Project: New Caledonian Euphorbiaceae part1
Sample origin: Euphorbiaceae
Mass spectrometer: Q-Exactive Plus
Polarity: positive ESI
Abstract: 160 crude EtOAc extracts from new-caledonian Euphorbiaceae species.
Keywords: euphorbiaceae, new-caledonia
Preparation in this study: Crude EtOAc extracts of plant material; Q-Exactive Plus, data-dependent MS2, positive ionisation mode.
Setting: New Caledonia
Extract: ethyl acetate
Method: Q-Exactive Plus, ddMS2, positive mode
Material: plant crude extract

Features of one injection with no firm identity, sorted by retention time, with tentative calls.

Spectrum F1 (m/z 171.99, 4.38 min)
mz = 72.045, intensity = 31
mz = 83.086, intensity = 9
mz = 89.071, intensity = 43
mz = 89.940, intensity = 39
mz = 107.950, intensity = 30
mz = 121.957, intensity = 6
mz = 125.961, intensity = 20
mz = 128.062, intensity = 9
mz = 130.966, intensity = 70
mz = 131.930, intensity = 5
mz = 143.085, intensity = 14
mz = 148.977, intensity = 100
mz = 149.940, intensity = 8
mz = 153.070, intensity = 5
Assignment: Reads as inorganic or metal-containing ion. (p = 0.80)

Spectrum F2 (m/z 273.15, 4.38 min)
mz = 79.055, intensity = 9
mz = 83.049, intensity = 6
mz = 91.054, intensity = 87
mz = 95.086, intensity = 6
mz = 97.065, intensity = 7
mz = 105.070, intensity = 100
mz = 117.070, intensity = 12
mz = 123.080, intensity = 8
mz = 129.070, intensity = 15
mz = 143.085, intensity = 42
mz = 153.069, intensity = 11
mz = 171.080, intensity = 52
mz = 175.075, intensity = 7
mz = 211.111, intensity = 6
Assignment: Small ions: 143.085 C11H11+, 129.070 C10H9+, 117.070 C9H9+, 105.070 C8H9+, 97.065 C6H9O+, 95.086 C7H11+, 91.054 C7H7+, 83.049 C5H7O+, 79.055 C6H7+. Often a marker: 91.054 (benzyl or tropylium); isomers are possible. No formula scored well. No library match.

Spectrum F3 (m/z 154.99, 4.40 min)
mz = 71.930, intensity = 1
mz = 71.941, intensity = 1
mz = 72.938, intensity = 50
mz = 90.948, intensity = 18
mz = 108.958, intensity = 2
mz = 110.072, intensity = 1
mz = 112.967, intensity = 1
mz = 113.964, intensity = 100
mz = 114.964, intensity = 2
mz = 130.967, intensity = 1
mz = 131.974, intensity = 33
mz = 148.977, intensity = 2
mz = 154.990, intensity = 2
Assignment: Reads as inorganic or metal-containing ion. (p = 0.80)
